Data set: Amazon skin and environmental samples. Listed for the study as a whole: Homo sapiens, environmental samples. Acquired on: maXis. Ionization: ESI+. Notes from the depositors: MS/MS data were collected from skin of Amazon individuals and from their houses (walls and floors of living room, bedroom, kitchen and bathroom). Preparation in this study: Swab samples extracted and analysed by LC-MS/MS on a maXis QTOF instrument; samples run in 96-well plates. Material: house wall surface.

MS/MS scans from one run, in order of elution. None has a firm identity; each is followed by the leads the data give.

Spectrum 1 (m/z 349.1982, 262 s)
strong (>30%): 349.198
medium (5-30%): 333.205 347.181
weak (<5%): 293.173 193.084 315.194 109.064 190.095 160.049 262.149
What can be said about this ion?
Ion formula probably C18H30NaO5+. Another ion of the same compound would help confirm this.

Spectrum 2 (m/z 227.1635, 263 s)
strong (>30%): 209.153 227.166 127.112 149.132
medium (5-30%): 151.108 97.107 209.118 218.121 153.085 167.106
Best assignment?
Ion formula probably C13H23O3+.

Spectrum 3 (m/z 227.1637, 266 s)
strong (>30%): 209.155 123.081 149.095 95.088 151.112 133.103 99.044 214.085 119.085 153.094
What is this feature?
Ion formula C13H23O3+; adduct and structure open.

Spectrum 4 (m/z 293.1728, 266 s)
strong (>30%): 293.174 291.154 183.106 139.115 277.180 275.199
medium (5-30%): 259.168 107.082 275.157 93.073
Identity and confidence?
Ion formula probably C15H26NaO4+. This scan alone may not settle the call. Some main peaks are unassigned, so the spectrum may be mixed.

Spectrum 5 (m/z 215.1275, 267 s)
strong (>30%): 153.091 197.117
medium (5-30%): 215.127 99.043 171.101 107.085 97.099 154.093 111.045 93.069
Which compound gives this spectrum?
Likely formula C11H18O4 ([M+H]+, ion C11H19O4+).
Peak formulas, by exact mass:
  215.127: precursor
  197.117: C11H17O3+ (H2O lost)
  171.101: C9H15O3+ (C2H4O lost)
  153.091: C9H13O2+ (C2H6O2 lost)
  111.045: C6H7O2+
  107.085: C8H11+
  93.069: C7H9+

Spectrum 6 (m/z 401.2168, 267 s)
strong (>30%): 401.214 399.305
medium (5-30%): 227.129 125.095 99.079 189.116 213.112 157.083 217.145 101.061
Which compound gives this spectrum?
Ion formula probably C20H33O8+. This scan alone may not settle the call.

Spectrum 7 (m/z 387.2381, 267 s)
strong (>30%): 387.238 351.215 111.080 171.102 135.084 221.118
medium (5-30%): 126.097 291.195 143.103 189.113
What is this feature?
Ion formula probably C20H35O7+.

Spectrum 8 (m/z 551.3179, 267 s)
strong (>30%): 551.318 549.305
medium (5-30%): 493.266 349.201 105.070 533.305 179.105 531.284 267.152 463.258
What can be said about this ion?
Losses from the precursor: H2O to 533.305. Fragments with one fitting formula: 105.070 C8H9+. No confident formula. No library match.

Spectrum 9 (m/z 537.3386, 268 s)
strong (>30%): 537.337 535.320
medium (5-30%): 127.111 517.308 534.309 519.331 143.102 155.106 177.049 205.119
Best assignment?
No confident formula. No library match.

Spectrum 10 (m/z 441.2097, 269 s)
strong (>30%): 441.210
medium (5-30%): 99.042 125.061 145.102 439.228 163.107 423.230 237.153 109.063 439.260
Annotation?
Ion formula probably C20H34NaO9+. Another ion of the same compound would help confirm this.

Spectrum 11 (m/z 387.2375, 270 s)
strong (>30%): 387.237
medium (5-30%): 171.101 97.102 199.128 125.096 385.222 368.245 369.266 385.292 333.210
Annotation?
Ion formula probably C20H35O7+. This scan alone may not settle the call.

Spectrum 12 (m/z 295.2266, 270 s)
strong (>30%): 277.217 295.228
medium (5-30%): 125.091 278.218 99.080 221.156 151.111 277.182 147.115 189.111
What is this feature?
Ion formula C18H31O3+; adduct and structure open.

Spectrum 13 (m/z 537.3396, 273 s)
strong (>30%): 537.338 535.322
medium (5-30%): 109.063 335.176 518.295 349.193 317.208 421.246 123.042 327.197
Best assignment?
No confident formula. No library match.

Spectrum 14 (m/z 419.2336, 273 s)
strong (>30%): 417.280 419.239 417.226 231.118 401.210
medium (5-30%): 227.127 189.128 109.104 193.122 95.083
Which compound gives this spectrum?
No confident formula. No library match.

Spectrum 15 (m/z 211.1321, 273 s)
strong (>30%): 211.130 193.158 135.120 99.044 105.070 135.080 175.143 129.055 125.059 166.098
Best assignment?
Fragments with one fitting formula: 105.070 C8H9+. No confident formula. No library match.
